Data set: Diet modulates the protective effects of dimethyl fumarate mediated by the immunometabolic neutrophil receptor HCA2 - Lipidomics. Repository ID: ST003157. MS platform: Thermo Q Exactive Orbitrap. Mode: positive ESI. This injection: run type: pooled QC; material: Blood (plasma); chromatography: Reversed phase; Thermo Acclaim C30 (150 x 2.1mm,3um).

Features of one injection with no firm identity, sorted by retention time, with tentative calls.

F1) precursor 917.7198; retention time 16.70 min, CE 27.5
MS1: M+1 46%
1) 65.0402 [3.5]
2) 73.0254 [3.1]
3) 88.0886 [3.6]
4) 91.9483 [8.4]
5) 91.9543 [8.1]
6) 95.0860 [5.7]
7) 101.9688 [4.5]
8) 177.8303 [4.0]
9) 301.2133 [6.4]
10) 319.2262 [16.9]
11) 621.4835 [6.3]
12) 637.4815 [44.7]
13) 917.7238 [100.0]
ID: Best ion formula, uncertain: C57H98NaO7+.
Fragment ions: m/z 95.0860 C7H11+; m/z 301.2133 C18H30NaO2+; m/z 621.4835 C39H66NaO4+; m/z 917.7238 C57H98NaO7+ precursor

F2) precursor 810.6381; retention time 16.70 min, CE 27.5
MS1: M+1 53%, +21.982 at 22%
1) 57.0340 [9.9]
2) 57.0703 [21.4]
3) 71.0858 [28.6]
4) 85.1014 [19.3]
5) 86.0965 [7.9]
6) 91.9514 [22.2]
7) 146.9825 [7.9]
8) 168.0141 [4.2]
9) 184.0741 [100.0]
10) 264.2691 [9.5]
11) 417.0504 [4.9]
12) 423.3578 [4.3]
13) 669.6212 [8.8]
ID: Best ion formula, uncertain: C47H89NO7P+. Likely class: Glycerophospholipids.
Fragment ions: m/z 57.0340 C3H5O+; m/z 57.0703 C4H9+; m/z 71.0858 C5H11+; m/z 85.1014 C6H13+; m/z 86.0965 C5H12N+; m/z 184.0741 C5H15NO4P+; m/z 264.2691 C18H34N+; m/z 423.3578 C23H52O4P+; m/z 669.6212 C45H81O3+ (loss of C2H8NO4P)

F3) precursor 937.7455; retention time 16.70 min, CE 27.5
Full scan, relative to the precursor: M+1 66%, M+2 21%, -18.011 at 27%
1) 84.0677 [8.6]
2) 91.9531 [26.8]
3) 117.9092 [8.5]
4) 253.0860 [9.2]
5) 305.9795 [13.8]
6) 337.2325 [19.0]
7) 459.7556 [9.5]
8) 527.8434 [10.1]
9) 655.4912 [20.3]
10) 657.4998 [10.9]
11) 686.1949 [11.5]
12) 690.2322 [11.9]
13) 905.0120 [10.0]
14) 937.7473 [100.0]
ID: The ion is C57H102NaO8+. This scan alone may not settle the call.

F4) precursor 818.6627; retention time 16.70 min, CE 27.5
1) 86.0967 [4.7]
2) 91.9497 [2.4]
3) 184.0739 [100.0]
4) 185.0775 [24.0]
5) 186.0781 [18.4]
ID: C46H93NO8P+; most likely C46H92NO8P as [M+H]+. No structure assigned. Likely class: Glycerophospholipids. This scan alone may not settle the call. The spectrum may be mixed.
Fragment ions: m/z 86.0967 C5H12N+; m/z 184.0739 C5H15NO4P+

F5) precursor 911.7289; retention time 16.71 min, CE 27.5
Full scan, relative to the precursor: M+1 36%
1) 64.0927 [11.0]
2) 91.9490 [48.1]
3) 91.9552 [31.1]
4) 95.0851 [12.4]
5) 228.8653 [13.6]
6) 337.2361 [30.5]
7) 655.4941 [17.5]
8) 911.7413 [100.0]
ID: The ion is C55H100NaO8+. This scan alone may not settle the call.

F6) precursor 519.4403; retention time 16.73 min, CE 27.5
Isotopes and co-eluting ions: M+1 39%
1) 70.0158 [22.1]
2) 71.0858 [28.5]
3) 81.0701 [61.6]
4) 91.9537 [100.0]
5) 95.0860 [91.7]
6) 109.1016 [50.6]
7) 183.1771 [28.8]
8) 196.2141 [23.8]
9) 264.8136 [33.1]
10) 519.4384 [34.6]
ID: Best ion formula, uncertain: C33H59O4+. This scan alone may not settle the call.
Fragment ions: m/z 71.0858 C5H11+; m/z 81.0701 C6H9+; m/z 95.0860 C7H11+; m/z 109.1016 C8H13+; m/z 519.4384 C33H59O4+ precursor

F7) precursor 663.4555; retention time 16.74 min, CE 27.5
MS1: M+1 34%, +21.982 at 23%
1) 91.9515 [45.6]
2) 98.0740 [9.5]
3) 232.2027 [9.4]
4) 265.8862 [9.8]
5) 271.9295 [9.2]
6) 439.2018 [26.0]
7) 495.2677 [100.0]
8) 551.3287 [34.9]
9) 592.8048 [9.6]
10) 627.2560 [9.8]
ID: [M+H]+ of C42H63O4P; probably Tris(2,4-di-tert-butylphenyl)phosphate, CC(C)(C)c1ccc(OP(=O)(Oc2ccc(C(C)(C)C)cc2C(C)(C)C)Oc2ccc(C(C)(C)C)cc2C(C)(C)C)c(C(C)(C)C)c1 or a near isomer.
Chance of each structure for C42H63O4P [M+H]+: Tris(2,4-di-tert-butylphenyl)phosphate, CC(C)(C)c1ccc(OP(=O)(Oc2ccc(C(C)(C)C)cc2C(C)(C)C)Oc2ccc(C(C)(C)C)cc2C(C)(C)C)c(C(C)(C)C)c1, p=0.37; tris(3,5-ditert-butylphenyl) phosphate, CC(C)(C)c1cc(OP(=O)(Oc2cc(C(C)(C)C)cc(C(C)(C)C)c2)Oc2cc(C(C)(C)C)cc(C(C)(C)C)c2)cc(C(C)(C)C)c1, p=0.04; something else, p=0.59
Fragment ions: m/z 439.2018 C26H32O4P+; m/z 495.2677 C30H40O4P+ (loss of C12H24); m/z 551.3287 C34H48O4P+ (loss of C8H16)

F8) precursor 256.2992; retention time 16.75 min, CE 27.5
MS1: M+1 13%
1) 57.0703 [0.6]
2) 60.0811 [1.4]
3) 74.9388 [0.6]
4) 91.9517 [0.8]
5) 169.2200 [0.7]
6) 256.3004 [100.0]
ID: Tentatively Trimethyltetradecylammonium, CCCCCCCCCCCCCC[N+](C)(C)C or a related isomer (C17H38N, [M]+).

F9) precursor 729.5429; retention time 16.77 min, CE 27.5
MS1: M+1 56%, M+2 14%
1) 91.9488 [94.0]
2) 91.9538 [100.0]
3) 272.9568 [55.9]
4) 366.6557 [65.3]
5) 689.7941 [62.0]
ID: The ion is C43H78KO6+. Another ion of the same compound would help confirm this. Much of the strong signal is not assigned to this ion.

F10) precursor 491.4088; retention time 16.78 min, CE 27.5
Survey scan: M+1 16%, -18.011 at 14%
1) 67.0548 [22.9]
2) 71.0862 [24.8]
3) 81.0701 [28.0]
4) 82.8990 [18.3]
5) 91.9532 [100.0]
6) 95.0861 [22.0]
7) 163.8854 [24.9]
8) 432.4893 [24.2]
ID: The ion is C31H55O4+. This scan alone may not settle the call. Much of the strong signal is not assigned to this ion.

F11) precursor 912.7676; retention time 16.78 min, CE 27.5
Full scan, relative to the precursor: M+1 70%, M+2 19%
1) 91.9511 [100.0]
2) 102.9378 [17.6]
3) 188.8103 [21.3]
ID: Best ion formula, uncertain: C57H102NO7+. Another ion of the same compound would help confirm this. Much of the strong signal is not assigned to this ion.

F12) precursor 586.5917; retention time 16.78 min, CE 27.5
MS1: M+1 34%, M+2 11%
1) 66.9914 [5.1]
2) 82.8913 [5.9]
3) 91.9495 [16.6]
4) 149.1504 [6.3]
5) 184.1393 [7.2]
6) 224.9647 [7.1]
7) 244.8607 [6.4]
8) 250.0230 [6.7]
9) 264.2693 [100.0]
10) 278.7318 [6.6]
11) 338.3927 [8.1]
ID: C40H76NO+; most likely C40H79NO3 as [M+H-2H2O]+. No structure assigned. This scan alone may not settle the call.
Fragment ions: m/z 264.2693 C18H34N+

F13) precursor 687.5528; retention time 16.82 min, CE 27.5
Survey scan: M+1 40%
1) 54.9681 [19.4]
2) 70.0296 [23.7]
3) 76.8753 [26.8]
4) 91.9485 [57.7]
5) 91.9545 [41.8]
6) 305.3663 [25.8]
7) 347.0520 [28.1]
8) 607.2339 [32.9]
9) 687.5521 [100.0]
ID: Best ion formula, uncertain: C41H76NaO6+. Another ion of the same compound would help confirm this. Much of the strong signal is not assigned to this ion.

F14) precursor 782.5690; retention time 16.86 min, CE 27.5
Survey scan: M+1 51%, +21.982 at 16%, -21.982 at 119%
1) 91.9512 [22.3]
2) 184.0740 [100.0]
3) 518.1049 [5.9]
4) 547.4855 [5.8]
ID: C44H81NO8P+; most likely C44H80NO8P as [M+H]+. No structure assigned. Likely class: Glycerophospholipids.
Fragment ions: m/z 184.0740 C5H15NO4P+; m/z 547.4855 C32H68O4P+

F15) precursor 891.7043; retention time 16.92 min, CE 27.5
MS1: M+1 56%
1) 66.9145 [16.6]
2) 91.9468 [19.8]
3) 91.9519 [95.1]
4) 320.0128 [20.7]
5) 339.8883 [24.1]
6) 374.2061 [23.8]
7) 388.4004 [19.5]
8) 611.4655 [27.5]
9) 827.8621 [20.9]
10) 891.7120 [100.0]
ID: Best ion formula, uncertain: C55H96NaO7+. This scan alone may not settle the call.

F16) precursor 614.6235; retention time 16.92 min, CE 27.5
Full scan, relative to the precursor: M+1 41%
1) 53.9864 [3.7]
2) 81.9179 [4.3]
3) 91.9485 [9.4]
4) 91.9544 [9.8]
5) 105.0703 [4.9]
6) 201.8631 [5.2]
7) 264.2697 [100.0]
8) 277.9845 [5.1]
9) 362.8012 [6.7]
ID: Tentatively the lipid Cer 42:1;O2 (C42H83NO3, [M+H-2H2O]+). Another ion of the same compound would help confirm this.
Fragment ions: m/z 105.0703 C8H9+; m/z 264.2697 C18H34N+
